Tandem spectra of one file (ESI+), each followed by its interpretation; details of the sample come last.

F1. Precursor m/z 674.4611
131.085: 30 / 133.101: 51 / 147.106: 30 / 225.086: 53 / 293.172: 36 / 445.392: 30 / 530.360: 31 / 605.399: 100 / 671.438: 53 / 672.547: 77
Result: Low-mass fragments fit 133.101 C10H13+. RT 10.9 min.

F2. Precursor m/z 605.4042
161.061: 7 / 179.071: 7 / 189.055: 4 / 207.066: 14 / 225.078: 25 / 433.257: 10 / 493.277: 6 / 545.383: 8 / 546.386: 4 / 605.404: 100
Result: Best ion formula, uncertain: C33H58NaO8+. RT 10.9 min.
Peak formulas, by exact mass: 161.061 = C10H9O2+; 179.071 = C10H11O3+; 189.055 = C11H9O3+; 207.066 = C11H11O4+; 225.078 = C11H13O5+; 433.257 = C23H38NaO6+ loss of C10H20O2; 493.277 = C25H42NaO8+ loss of C8H16; 545.383 = C31H54NaO6+ loss of C2H4O2; 605.404 = precursor

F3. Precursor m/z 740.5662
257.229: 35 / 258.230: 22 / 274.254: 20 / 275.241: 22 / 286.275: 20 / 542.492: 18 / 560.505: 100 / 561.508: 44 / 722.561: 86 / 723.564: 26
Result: Ion C42H78NO9+, likely [M+H]+ of C42H77NO9; structure open. Likely class: Sphingolipids. RT 11.0 min.
Peak formulas, by exact mass: 257.229 = C19H29+; 274.254 = C19H32N+; 286.275 = C17H36NO2+; 542.492 = C36H64NO2+ loss of C6H14O7; 560.505 = C36H66NO3+ loss of C6H12O6; 722.561 = C42H76NO8+ loss of H2O

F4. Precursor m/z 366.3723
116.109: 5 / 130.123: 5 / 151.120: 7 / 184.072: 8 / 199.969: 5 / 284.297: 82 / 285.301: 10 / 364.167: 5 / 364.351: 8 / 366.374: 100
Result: Ion formula C24H48NO+; adduct and structure open. A better scan would help confirm this. RT 11.0 min.
Peak formulas, by exact mass: 130.123 = C7H16NO+; 284.297 = C18H38NO+ loss of C6H10; 366.374 = precursor
Candidates for C24H47NO [M+H]+, with the chance of each: N-cyclohexyloctadecanamide, CCCCCCCCCCCCCCCCCC(=O)NC1CCCCC1, p=34%; N-(3-ethylcyclobutyl)octadecanamide, CCCCCCCCCCCCCCCCCC(=O)NC1CC(CC)C1, p=4%; N-cyclohexyl-7-ethyl-2-pentylundecanamide, CCCCCC(CCCCC(CC)CCCC)C(=O)NC1CCCCC1, p=3%; none of these, p=59%

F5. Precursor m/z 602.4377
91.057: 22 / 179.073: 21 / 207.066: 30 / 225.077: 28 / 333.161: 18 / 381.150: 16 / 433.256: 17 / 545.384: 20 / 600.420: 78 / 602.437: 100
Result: Unknown. RT 11.0 min.

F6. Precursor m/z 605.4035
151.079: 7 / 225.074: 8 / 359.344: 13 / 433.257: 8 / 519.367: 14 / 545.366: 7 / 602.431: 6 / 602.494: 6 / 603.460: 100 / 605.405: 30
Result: Best ion formula, uncertain: C33H58NaO8+. A better scan would help confirm this. RT 11.1 min.

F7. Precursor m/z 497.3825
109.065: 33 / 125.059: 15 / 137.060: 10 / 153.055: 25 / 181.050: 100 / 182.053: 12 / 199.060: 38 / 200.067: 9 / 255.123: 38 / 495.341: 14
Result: Ion C29H53O6+, likely [M+H]+ of C29H52O6; structure open. A better scan would help confirm this. RT 11.1 min.
Peak formulas, by exact mass: 109.065 = C7H9O+; 137.060 = C8H9O2+; 153.055 = C8H9O3+; 181.050 = C9H9O4+; 199.060 = C9H11O5+; 255.123 = C13H19O5+

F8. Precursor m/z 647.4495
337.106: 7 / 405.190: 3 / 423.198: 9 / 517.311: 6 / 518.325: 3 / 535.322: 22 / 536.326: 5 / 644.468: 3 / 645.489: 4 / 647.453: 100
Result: Formula candidates: C36H64NaO8+ (score 0.14, explains 62%). RT 11.1 min.

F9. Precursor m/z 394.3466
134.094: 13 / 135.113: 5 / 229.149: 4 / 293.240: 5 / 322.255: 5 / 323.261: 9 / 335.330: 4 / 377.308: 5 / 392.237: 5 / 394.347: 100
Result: Ion formula C28H44N+; adduct and structure open. RT 11.2 min.

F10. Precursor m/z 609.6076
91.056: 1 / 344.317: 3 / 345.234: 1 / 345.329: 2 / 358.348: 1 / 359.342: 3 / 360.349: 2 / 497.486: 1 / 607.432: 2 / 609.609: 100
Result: Formula candidates: C42H77N2+ (score 0.12, explains 59%). RT 11.3 min.

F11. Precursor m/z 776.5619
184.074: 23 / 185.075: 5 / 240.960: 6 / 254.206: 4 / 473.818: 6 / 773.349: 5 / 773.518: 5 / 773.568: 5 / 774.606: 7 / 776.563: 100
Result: Best ion formula, uncertain: C45H79NO7P+. RT 11.4 min.

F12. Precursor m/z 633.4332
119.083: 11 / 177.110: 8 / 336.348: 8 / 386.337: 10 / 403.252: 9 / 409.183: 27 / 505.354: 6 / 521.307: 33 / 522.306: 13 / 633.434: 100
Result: Best ion formula, uncertain: C35H62NaO8+. RT 11.5 min.
Peak formulas, by exact mass: 409.183 = C19H30NaO8+; 521.307 = C27H46NaO8+ loss of C8H16; 633.434 = precursor

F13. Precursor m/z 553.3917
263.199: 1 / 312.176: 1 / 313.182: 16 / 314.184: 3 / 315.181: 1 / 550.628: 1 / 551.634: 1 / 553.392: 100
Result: Ion C30H58NaO5S+, likely [M+Na]+ of C30H58O5S; structure open. RT 11.5 min.
Candidates for C30H58O5S [M+Na]+, with the chance of each: Didodecyl 3,3'-sulphinylbispropionate, CCCCCCCCCCCCOC(=O)CC[S+]([O-])CCC(=O)OCCCCCCCCCCCC, p=37%; none of these, p=63%

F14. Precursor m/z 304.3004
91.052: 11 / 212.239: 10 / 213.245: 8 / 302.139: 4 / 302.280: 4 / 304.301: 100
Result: Ion formula C21H38N+; adduct and structure open. RT 11.7 min.

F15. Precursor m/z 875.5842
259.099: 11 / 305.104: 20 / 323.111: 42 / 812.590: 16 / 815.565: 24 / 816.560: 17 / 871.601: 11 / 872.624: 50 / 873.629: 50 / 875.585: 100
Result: Best ion formula, uncertain: C48H84NaO12+. RT 12.1 min.

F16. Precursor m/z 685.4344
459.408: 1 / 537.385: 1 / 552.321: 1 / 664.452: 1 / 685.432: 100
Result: Best ion formula, uncertain: C42H63NaO4P+. Another ion of the same compound would help confirm this. RT 12.7 min.

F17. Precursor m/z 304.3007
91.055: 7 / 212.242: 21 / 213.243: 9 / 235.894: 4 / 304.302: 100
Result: Ion formula C21H38N+; adduct and structure open. A better scan would help confirm this. RT 13.8 min.

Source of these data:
Species: Tunicata
MS platform: Bruker Maxis qTOF
Study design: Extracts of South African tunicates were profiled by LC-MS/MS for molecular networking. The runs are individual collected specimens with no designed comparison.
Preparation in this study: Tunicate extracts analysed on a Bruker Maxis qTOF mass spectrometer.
Setting: South Africa marine collection
Method: Bruker Maxis qTOF
Material: tunicate extract
Dataset: South African Tunicate Collection
